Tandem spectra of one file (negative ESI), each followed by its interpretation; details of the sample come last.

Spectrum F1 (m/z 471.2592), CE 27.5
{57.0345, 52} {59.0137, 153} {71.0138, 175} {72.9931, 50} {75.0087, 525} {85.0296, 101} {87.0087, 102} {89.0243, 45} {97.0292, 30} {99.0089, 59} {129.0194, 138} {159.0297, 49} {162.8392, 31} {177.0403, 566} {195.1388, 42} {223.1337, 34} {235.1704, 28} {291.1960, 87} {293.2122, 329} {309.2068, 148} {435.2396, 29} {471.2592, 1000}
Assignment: Losses from the precursor: C6H10O5 to 309.2068, C6H12O6 to 291.1960. By mass alone: 99.0089 C4H3O3-, 89.0243 C3H5O3-, 87.0087 C3H3O3-, 85.0296 C4H5O2-, 75.0087 C2H3O3-, 72.9931 C2HO3-, 71.0138 C3H3O2-, 59.0137 C2H3O2-, 57.0345 C3H5O-.

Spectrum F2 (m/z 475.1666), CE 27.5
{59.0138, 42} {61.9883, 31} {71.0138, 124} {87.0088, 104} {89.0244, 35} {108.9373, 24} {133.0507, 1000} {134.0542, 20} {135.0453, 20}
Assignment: By mass alone: 87.0088 C3H3O3-, 71.0138 C3H3O2-.

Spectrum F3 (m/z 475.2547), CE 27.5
{59.0138, 1000} [C2H3O2-] {61.9883, 45} {71.0138, 34} {89.0247, 22} {101.0247, 20}
Assignment: Best ion formula, uncertain: C23H39O10-. (p = 0.69).

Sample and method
Study organism: Bletilla striata
Instrument: Q Exactive
Project: Reference metabolome of Bletilla striata, several tissues, redundant spectra removed
